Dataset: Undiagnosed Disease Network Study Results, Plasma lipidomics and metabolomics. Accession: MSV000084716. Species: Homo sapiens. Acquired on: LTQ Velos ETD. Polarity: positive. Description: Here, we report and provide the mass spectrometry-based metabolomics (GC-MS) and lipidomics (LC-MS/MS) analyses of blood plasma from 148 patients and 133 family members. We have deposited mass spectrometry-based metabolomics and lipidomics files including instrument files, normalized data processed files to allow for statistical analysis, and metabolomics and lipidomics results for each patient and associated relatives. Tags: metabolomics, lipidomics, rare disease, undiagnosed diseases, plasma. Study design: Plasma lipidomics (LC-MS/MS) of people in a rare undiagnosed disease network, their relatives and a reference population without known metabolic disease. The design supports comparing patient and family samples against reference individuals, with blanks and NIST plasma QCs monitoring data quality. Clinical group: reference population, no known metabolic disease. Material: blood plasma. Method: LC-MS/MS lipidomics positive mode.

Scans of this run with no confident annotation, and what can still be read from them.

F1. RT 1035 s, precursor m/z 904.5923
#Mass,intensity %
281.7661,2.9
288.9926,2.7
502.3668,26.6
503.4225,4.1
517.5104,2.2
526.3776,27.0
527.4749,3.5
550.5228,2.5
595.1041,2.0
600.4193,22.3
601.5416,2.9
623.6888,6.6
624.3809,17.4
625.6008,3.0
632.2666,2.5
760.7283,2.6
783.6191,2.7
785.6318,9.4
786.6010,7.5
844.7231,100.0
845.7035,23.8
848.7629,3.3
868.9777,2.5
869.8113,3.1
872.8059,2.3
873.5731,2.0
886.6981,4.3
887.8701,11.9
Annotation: Tentative composition C47H87NO13P+.

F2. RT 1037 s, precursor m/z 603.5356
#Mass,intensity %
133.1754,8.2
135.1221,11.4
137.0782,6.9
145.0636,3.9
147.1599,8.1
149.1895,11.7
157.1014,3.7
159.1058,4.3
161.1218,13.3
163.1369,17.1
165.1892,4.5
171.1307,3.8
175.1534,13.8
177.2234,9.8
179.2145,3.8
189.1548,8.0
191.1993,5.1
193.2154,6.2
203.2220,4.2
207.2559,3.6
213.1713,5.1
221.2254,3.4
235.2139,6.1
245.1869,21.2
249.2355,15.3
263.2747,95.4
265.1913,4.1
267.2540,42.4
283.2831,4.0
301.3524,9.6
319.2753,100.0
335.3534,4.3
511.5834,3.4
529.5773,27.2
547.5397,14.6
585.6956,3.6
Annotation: Tentative composition C39H71O4+.

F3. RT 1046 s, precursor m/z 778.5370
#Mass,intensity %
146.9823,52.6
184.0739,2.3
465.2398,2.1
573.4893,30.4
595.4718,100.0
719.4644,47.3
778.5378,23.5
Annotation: Tentative composition C42H78NNaO8P+. Likely class: Glycerophospholipids.
Annotated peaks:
- 146.9823: C2H5NaO4P+
- 573.4893: C37H65O4+
- 719.4644: C39H69NaO8P+ (loss of C3H9N)
- 778.5378: precursor

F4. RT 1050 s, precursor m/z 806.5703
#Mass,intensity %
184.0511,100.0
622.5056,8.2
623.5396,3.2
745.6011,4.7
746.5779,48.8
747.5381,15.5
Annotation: Tentative composition C46H81NO8P+. A better scan would help confirm this.

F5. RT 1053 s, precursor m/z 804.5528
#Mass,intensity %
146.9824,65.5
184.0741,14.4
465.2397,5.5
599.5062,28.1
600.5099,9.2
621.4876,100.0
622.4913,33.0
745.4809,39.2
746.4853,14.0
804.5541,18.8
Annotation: Likely formula C44H80NO8P ([M+Na]+, ion C44H80NNaO8P+). Likely class: Glycerophospholipids.
Annotated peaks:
- 146.9824: C2H5NaO4P+
- 599.5062: C39H67O4+
- 745.4809: C41H71NaO8P+ (loss of C3H9N)
- 804.5541: precursor

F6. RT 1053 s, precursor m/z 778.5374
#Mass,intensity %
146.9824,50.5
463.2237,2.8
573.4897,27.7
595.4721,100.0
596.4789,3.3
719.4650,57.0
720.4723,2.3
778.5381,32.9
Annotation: Tentative composition C42H78NNaO8P+. Likely class: Glycerophospholipids.
Annotated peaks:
- 146.9824: C2H5NaO4P+
- 573.4897: C37H65O4+
- 719.4650: C39H69NaO8P+ (loss of C3H9N)
- 778.5381: precursor

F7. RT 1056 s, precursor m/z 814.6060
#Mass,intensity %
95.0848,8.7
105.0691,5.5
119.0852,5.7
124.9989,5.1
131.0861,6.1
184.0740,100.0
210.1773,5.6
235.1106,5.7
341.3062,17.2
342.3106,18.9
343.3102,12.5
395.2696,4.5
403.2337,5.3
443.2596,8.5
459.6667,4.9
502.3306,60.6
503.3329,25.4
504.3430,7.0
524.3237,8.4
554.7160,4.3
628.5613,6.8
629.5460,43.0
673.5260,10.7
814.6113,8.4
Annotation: Small ions: 131.0861 C10H11+, 119.0852 C9H11+.

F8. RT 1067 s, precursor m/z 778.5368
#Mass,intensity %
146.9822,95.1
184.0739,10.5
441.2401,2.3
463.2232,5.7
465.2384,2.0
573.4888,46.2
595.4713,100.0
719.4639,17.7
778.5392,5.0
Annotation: Tentative composition C42H78NNaO8P+. Likely class: Glycerophospholipids.
Annotated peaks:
- 146.9822: C2H5NaO4P+
- 463.2232: C23H37NaO6P+
- 719.4639: C39H69NaO8P+ (loss of C3H9N)
- 778.5392: precursor

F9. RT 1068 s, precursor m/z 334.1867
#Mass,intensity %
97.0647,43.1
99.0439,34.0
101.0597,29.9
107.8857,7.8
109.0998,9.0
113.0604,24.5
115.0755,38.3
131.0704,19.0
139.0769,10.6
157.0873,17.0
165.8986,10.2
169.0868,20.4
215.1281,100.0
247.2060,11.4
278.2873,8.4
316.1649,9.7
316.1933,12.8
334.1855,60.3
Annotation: Tentative composition C15H28NO7+. The call may need more than this one scan.
Annotated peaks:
- 97.0647: C6H9O+
- 99.0439: C5H7O2+
- 101.0597: C5H9O2+
- 113.0604: C6H9O2+
- 115.0755: C6H11O2+
- 131.0704: C6H11O3+
- 169.0868: C9H13O3+ (loss of C6H15NO4)
- 215.1281: C11H19O4+ (loss of C4H9NO3)
- 334.1855: precursor

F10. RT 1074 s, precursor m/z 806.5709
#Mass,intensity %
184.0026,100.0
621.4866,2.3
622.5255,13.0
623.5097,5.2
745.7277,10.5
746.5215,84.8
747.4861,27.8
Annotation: Tentative composition C46H81NO8P+. A better scan would help confirm this.

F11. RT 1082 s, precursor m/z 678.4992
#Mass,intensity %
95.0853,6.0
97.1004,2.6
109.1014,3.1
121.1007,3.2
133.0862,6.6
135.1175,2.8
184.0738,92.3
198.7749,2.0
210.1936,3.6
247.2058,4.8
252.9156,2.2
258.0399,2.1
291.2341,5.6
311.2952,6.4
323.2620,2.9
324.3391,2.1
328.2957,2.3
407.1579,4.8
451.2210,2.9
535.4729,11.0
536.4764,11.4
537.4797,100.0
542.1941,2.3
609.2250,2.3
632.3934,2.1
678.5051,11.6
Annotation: Tentative composition C36H71NO8P+. The selected precursor is its M+2 isotope peak.

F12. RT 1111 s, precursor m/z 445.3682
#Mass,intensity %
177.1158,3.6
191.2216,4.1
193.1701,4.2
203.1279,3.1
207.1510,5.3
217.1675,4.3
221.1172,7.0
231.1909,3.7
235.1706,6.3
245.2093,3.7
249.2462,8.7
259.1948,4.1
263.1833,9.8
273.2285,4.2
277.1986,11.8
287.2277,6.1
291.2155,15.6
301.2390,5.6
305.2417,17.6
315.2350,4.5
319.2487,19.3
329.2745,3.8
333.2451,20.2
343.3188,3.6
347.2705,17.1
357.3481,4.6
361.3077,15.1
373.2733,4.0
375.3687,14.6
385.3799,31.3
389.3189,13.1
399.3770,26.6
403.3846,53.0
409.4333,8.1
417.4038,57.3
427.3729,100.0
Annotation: The ion is C29H49O3+. A better scan would help confirm this. Much of the strong signal is not assigned to this ion.

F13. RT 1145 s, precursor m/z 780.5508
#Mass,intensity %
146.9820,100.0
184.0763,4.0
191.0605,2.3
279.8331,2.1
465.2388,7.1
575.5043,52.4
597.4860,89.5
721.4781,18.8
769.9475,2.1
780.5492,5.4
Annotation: Likely formula C42H80NO8P ([M+Na]+, ion C42H80NNaO8P+). Likely class: Glycerophospholipids.
Annotated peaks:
- 146.9820: C2H5NaO4P+
- 465.2388: C23H39NaO6P+
- 721.4781: C39H71NaO8P+ (loss of C3H9N)
- 780.5492: precursor

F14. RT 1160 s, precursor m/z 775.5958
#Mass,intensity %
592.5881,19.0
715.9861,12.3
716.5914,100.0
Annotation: Tentative composition C42H84N2O8P+. A better scan would help confirm this.

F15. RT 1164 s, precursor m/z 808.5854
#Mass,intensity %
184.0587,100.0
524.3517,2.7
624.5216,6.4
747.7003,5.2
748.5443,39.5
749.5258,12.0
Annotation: Tentative composition C46H83NO8P+. A better scan would help confirm this.
